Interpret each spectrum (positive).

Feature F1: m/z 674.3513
115.087[33] "C5H11N2O+"
120.081[129] "C8H10N+"
217.134[137] "C13H17N2O+"
226.119[89] "C10H16N3O3+"
245.129[89] "C14H17N2O2+"
323.172[29] "C15H23N4O4+"
430.230[124] "C18H32N5O7+"
470.240[38] "C24H32N5O5+"
527.283[224] "C23H39N6O8+"
674.351[999] "C32H48N7O9+ (precursor)"
Likely CC(C)C(NC(=O)C(CO)NC(=O)C(CCC(N)=O)NC(=O)C1CCCN1C(=O)C1CCCN1C(=O)C(N)Cc1ccccc1)C(=O)O or a close isomer (C32H47N7O9, [M+H]+). Class: Polypeptides. RT = 5.4 min.
Chance of each structure for C32H47N7O9 [M+H]+: CC(C)C(NC(=O)C(CO)NC(=O)C(CCC(N)=O)NC(=O)C1CCCN1C(=O)C1CCCN1C(=O)C(N)Cc1ccccc1)C(=O)O (0.75); not listed (0.25)

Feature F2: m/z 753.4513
169.134[113] "C9H17N2O+"
197.128[67] "C10H17N2O2+"
213.160[76] "C11H21N2O2+"
226.119[256] "C10H16N3O3+"
310.213[84] "C16H28N3O3+"
327.166[86] "C14H23N4O5+"
345.177[999]
409.281[77]
541.298[514] "C24H41N6O8+"
753.450[635] "C35H61N8O10+ (precursor)"
Ion C35H61N8O10+, likely [M+H]+ of C35H60N8O10; structure open. RT = 5.7 min.
Chance of each structure for C35H60N8O10 [M+H]+: CC(C)CC(NC(=O)C(N)C(C)C)C(=O)N1CCCC1C(=O)NC(C(=O)N1CCCC1C(=O)NC(CCC(N)=O)C(=O)NC(C(=O)O)C(C)O)C(C)C (in silico) (0.06); CCC(C)C(NC(=O)C(N)C(C)C)C(=O)N1CCCC1C(=O)NC(C(=O)N1CCCC1C(=O)NC(CCC(N)=O)C(=O)NC(C(=O)O)C(C)O)C(C)C (in silico) (0.04); not listed (0.90)

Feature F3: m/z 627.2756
86.096[527] "C5H12N+"
173.128[367] "C8H17N2O2+"
201.123[202] "C9H17N2O3+"
216.098[273] "C8H14N3O4+"
244.093[480] "C9H14N3O5+"
314.075[224] "C8H17N3O8P+"
329.182[903] "C14H25N4O5+"
427.159[280]
529.298[999] "C23H41N6O8+"
627.275[932] "C23H44N6O12P+ (precursor)"
Ion C23H44N6O12P+, likely [M+H]+ of C23H43N6O12P; structure open. RT = 5.7 min

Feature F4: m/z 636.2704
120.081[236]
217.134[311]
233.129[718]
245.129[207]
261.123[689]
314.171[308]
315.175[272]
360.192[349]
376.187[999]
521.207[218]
Fragments with one fitting formula: 120.081 C8H10N+. Often a marker: 120.081 (phenylalanine immonium); isomers are possible. Candidate ion formulas, none certain: C37H38N3O7+ 0.08. RT = 6.9 min

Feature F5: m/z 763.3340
212.055[49] "C9H10NO5+"
226.155[32] "C11H20N3O2+"
244.166[136] "C11H22N3O3+"
276.054[42]
309.108[33] "C14H17N2O6+"
345.112[86]
373.107[35]
428.182[35]
699.335[174] "C34H47N6O10+"
763.334[999] "C35H51N6O11S+ (precursor)"
Ion formula probably C35H51N6O11S+. RT = 7.3 min

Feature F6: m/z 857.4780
199.108[127] "C9H15N2O3+"
217.133[159] "C13H17N2O+"
227.103[298] "C10H15N2O4+"
229.118[84] "C10H17N2O4+"
245.128[119] "C14H17N2O2+"
344.182[815]
514.303[200] "C27H40N5O5+"
588.304[948]
659.341[268]
857.479[999] "C42H65N8O11+ (precursor)"
Ion formula probably C42H65N8O11+. RT = 7.7 min.
Chance of each structure for C42H64N8O11 [M+H]+: CC(NC(=O)C(NC(=O)C(N)C(C)C)C(C)C)C(=O)N1CCCC1C(=O)NC(Cc1ccccc1)C(=O)N1CCCC1C(=O)NC(CCC(=O)O)C(=O)NC(C(=O)O)C(C)C (in silico) (0.11); not listed (0.89)

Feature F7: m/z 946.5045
155.081[90] "C7H11N2O2+"
183.149[74] "C10H19N2O+"
217.134[75] "C13H17N2O+"
286.176[128] "C13H24N3O4+"
337.223[126] "C17H29N4O3+"
343.198[63] "C15H27N4O5+"
365.219[86]
440.251[589]
684.372[347] "C34H50N7O8+"
946.504[999] "C48H68N9O11+ (precursor)"
Ion C48H68N9O11+, likely [M+H]+ of C48H67N9O11; structure open. RT = 7.9 min

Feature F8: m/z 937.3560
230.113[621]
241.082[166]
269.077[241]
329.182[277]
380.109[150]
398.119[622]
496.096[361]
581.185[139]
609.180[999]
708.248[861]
Unknown. RT = 8.1 min

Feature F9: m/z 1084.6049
169.134[140] "C9H17N2O+"
197.128[124] "C10H17N2O2+"
263.139[206] "C14H19N2O3+"
296.197[143] "C15H26N3O3+"
360.192[818]
608.341[84]
626.351[98]
707.409[409]
725.420[999]
1084.604[652] "C52H82N11O14+ (precursor)"
[M+H]+ of C52H81N11O14; a weak lead is CC(C)C(NC(=O)C(NC(=O)C1CCCN1C(=O)C(NC(=O)C(CCC(N)=O)NC(=O)C(N)C(C)O)C(C)O)C(C)C)C(=O)NC(C(=O)N1CCCC1C(=O)N1CCCC1C(=O)NC(Cc1ccccc1)C(=O)O)C(C)C or something close to it. Class: Carboxylic acids and derivatives. RT = 8.2 min.
Chance of each structure for C52H81N11O14 [M+H]+: CC(C)C(NC(=O)C(NC(=O)C1CCCN1C(=O)C(NC(=O)C(CCC(N)=O)NC(=O)C(N)C(C)O)C(C)O)C(C)C)C(=O)NC(C(=O)N1CCCC1C(=O)N1CCCC1C(=O)NC(Cc1ccccc1)C(=O)O)C(C)C (0.15); not listed (0.85)

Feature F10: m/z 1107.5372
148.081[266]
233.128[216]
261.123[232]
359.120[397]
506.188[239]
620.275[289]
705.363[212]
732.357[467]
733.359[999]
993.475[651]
Unknown. RT = 8.2 min

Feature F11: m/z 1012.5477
110.071[163] "C5H8N3+"
169.134[27] "C9H17N2O+"
211.144[22] "C11H19N2O2+"
546.268[173]
574.263[332]
659.352[51]
687.347[193]
768.347[59]
897.484[71]
1012.547[999] "C48H74N11O13+ (precursor)"
Ion C48H74N11O13+, likely [M+H]+ of C48H73N11O13; structure open. RT = 8.3 min

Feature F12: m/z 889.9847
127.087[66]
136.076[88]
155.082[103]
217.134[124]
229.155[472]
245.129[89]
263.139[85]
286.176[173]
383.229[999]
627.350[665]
Fragments with one fitting formula: 155.082 C7H11N2O2+, 136.076 C8H10NO+, 127.087 C6H11N2O+. RT = 8.3 min

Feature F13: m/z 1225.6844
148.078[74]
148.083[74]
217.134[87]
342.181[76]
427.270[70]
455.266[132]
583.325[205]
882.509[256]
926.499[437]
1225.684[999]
No annotation. RT = 8.8 min

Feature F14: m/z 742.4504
127.087[113] "C6H11N2O+"
155.082[98] "C7H11N2O2+"
183.150[269]
211.145[255]
284.141[78] "C18H20O3+•"
324.230[83]
441.310[340] "C25H39N5O2+•"
512.290[115]
625.374[293]
742.454[999] "C38H60N7O8+ (precursor)"
[M+H]+ of C38H59N7O8; a weak lead is CCC(C)C(NC(=O)C1CCCN1C(=O)C(Cc1ccccc1)NC(=O)C1CCCN1C(=O)CN)C(=O)NC(CC(C)C)C(=O)NC(C(=O)O)C(C)C or something close to it. Class: Polypeptides. RT = 9.0 min.
Chance of each structure for C38H59N7O8 [M+H]+: CCC(C)C(NC(=O)C1CCCN1C(=O)C(Cc1ccccc1)NC(=O)C1CCCN1C(=O)CN)C(=O)NC(CC(C)C)C(=O)NC(C(=O)O)C(C)C (0.20); CCC(C)C(NC(=O)C(NC(=O)C1CCCN1C(=O)C(Cc1ccccc1)NC(=O)C1CCCN1C(=O)CN)C(C)CC)C(=O)NC(C(=O)O)C(C)C (0.19); not listed (0.61)

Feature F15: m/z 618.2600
217.134[832] "C13H17N2O+"
218.137[580]
245.128[318] "C14H17N2O2+"
246.132[193]
259.075[242]
360.192[272] "C19H26N3O4+"
361.195[387]
476.204[623] "C20H34N3O8S+"
503.196[211] "C24H31N4O6S+"
504.200[999] "C27H28N4O6+•"
Ion C29H40N5O8S+, likely [M+H]+ of C29H39N5O8S; structure open. Class: Polypeptides. This scan alone may not settle the call. RT = 9.3 min.
Chance of each structure for C29H39N5O8S [M+H]+: CS(=O)CCC(NC(=O)C1CCC(=O)N1)C(=O)N1CCCC1C(=O)NC(Cc1ccccc1)C(=O)N1CCCC1C(=O)O (in silico) (0.11); not listed (0.89)

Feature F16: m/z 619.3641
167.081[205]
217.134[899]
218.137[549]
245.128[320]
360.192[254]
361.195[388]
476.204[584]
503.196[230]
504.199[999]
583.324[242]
Fragments with one fitting formula: 167.081 C8H11N2O2+. RT = 9.3 min

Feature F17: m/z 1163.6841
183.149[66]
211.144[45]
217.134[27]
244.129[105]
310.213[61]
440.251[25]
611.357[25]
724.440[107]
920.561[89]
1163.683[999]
Unknown. RT = 9.5 min

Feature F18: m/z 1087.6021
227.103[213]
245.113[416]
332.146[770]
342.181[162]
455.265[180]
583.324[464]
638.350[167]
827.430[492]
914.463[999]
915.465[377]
Unassigned. RT = 9.8 min

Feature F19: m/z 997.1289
148.080[146]
148.085[107]
152.057[999] "C5H6N5O+"
153.041[106] "C5H5N4O2+"
540.053[122]
652.080[337]
732.046[132]
828.068[261]
846.078[824]
997.128[195] "C29H36N12O22P3+ (precursor)"
Ion formula probably C29H36N12O22P3+. RT = 10.6 min

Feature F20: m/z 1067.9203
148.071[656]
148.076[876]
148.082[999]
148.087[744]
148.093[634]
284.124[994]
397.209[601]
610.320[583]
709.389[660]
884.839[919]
Unknown. RT = 10.8 min

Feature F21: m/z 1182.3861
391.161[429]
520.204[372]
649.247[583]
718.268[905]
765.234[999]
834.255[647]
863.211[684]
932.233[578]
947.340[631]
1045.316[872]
Unassigned. RT = 11.2 min

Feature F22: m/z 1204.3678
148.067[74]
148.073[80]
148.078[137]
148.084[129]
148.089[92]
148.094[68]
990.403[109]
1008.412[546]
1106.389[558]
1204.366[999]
Mass differences fit H3PO4 to 1106.389. RT = 11.4 min

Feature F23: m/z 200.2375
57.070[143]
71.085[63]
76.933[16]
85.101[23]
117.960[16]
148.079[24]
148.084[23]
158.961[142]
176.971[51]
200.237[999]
Ion formula C13H30N+; adduct and structure open. RT = 11.9 min

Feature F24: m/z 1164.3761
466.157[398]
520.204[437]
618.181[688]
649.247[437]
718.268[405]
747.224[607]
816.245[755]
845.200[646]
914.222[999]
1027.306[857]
No confident match or formula. RT = 12.2 min

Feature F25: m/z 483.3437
76.039[66] "C2H6NO2+"
158.081[61] "C7H12NO3+"
209.132[122] "C16H17+"
213.164[64] "C16H21+"
319.242[194] "C24H31+"
337.253[381] "C24H33O+"
412.285[999] "C26H38NO3+"
430.295[734] "C26H40NO4+"
448.306[310] "C26H42NO5+"
466.317[411] "C26H44NO6+"
[M+NH4]+ of C26H43NO6; best candidate, uncertain: glycocholic acid, CC(CCC(=O)NCC(=O)O)C1CCC2C3C(O)CC4CC(O)CCC4(C)C3CC(O)C12C. Class: Steroids and steroid derivatives. RT = 12.2 min.
Chance of each structure for C26H43NO6 [M+NH4]+: glycocholic acid, CC(CCC(=O)NCC(=O)O)C1CCC2C3C(O)CC4CC(O)CCC4(C)C3CC(O)C12C (0.69); glycohyocholic acid, CC(CCC(=O)NCC(=O)O)C1CCC2C3C(O)C(O)C4CC(O)CCC4(C)C3CCC12C (0.05); not listed (0.26)

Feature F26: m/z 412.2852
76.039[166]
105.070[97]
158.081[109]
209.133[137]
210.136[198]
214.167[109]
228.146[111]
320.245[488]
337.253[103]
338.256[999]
Ion formula C26H38NO3+; adduct and structure open. This scan alone may not settle the call. Much of the strong signal is not assigned to this ion. RT = 12.3 min

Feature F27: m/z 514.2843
126.022[142] "C2H8NO3S+"
227.143[176] "C16H19O+"
235.148[114] "C18H19+"
317.227[180] "C24H29+"
335.237[694] "C24H31O+"
353.248[177] "C24H33O2+"
460.252[429] "C26H38NO4S+"
478.263[792] "C26H40NO5S+"
496.273[999] "C26H42NO6S+"
514.285[111] "C26H44NO7S+ (precursor)"
Ion C26H44NO7S+, likely [M+H]+ of C26H43NO7S; structure open. Class: Steroids and steroid derivatives. RT = 12.4 min.
Chance of each structure for C26H43NO7S [M+H]+: 7-oxo-taurodeoxycholate, CC(CCC(=O)NCCS(=O)(=O)O)C1CCC2C3C(=O)CC4CC(O)CCC4(C)C3CC(O)C12C (0.38); CC(CCC(=O)NCCS(=O)(=O)O)C1CCC23C4C(CC(O)C12C)C1(C)CCC(O)CC1CC43O (0.04); not listed (0.58)

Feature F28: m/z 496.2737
126.022[147] "C2H8NO3S+"
148.077[199]
148.083[227]
227.143[138] "C16H19O+"
317.226[197] "C24H29+"
335.237[768] "C24H31O+"
353.248[280] "C24H33O2+"
460.252[427] "C26H38NO4S+"
478.263[669] "C26H40NO5S+"
496.273[999] "C26H42NO6S+ (precursor)"
[M+H-H2O]+ of C26H43NO7S; a weak lead is 7-oxo-taurodeoxycholate, CC(CCC(=O)NCCS(=O)(=O)O)C1CCC2C3C(=O)CC4CC(O)CCC4(C)C3CC(O)C12C or something close to it. Class: Steroids and steroid derivatives. RT = 12.4 min.
Chance of each structure: 7-oxo-taurodeoxycholate, CC(CCC(=O)NCCS(=O)(=O)O)C1CCC2C3C(=O)CC4CC(O)CCC4(C)C3CC(O)C12C as [M+H-H2O]+ (0.28); CC(CCC(=O)NCCS(=O)(=O)O)C1CCC2C3=CCC4CC(O)CCC4(C)C3CC(=O)C21C as [M+H]+ (in silico) (0.09); not listed (0.63)

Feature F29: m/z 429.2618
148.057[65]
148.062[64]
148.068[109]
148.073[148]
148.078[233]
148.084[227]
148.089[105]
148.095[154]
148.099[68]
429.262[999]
Ion formula C24H38NaO5+; adduct and structure open. Another ion of the same compound would help confirm this. RT = 12.5 min

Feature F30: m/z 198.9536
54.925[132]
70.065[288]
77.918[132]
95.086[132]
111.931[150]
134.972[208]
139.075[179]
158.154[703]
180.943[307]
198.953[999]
Mass differences fit H2O to 180.943. RT = 13.0 min

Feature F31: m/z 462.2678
126.022[258] "C2H8NO3S+"
159.117[55] "C12H15+"
199.148[64] "C15H19+"
208.064[78] "C7H14NO4S+"
209.132[119] "C16H17+"
213.164[66] "C16H21+"
227.143[102] "C16H19O+"
319.242[172] "C24H31+"
337.253[420] "C24H33O+"
462.267[999] "C26H40NO4S+ (precursor)"
Ion formula probably C26H40NO4S+. May be an in-source fragment. RT = 13.5 min

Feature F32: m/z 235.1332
57.070[797] "C4H9+"
110.071[208]
148.071[116]
148.076[142]
148.081[187]
148.086[145]
148.092[93]
161.060[174] "C10H9O2+"
179.070[381] "C10H11O3+"
235.133[999] "C14H19O3+ (precursor)"
Ion formula probably C14H19O3+. May be an in-source fragment. RT = 14.0 min

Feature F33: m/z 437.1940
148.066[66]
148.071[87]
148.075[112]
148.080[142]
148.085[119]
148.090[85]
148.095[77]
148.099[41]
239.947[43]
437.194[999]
Ion formula C24H30NaO6+; adduct and structure open. Another ion of the same compound would help confirm this. RT = 14.4 min

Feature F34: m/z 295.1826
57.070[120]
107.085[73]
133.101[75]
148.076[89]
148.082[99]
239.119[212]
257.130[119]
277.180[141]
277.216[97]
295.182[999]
Mass differences fit C4H8 to 239.119. Fragments with one fitting formula: 133.101 C10H13+, 107.085 C8H11+, 57.070 C4H9+. RT = 14.5 min

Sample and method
Organism: Escherichia coli
Instrument: Orbitrap Fusion Lumos
Preparation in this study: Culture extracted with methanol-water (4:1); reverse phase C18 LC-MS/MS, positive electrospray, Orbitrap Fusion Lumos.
This injection: genotype: expressing Bifidobacterium bile salt hydrolase; method: C18 reverse phase, positive ESI, Orbitrap Fusion Lumos; treatment: taurocholic acid and glycocholic acid; bile acid set: conjugated (TG); extract: methanol-water (4:1); material: bacterial culture; strain: BL21(DE3)
Study: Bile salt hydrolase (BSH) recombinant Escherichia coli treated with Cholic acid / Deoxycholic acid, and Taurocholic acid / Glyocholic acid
Keywords: Escherichia coli BL21 (DE3), Cholic Acid, Deoxycholic Acid, Taurochloric acid, Glyococholic acid, Bile salt hydrolase
